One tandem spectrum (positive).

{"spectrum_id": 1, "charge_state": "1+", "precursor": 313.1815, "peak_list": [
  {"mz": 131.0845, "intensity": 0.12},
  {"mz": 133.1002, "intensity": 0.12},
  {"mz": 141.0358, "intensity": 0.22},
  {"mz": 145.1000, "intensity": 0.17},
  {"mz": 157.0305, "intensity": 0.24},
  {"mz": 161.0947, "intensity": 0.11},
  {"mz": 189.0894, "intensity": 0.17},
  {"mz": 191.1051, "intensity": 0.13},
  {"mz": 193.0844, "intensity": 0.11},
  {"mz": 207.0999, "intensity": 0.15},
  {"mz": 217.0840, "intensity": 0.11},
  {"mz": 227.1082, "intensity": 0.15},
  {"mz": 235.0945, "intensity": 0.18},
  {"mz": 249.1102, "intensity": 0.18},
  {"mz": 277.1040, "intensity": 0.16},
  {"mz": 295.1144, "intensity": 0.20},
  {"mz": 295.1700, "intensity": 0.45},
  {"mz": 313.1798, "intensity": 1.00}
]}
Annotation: Ranked ion formulas (unconfirmed): C17H29O3S+, score 0.77. Assuming C17H29O3S+: main product ions: 295.1700 C17H27O2S+, 227.1082 C12H19O2S+, 207.0999 C12H15O3+, 193.0844 C11H13O3+, 191.1051 C12H15O2+, 161.0947 C11H13O+, 157.0305 C7H9O2S+, 145.1000 C11H13+, 141.0358 C7H9OS+, 133.1002 C10H13+, 131.0845 C10H11+. Losses from the precursor: H2O to 295.1700. RT 3.6 min.

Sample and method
Listed for the study as a whole: Synechococcus, environmental samples
Instrument: Orbitrap Fusion
Preparation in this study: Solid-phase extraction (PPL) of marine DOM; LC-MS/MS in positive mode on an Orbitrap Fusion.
Sample metadata: material: marine DOM (PPL extract); method: positive mode MS2, Orbitrap Fusion
Data set: DOM Interlab-LCMS 2021 - lab20
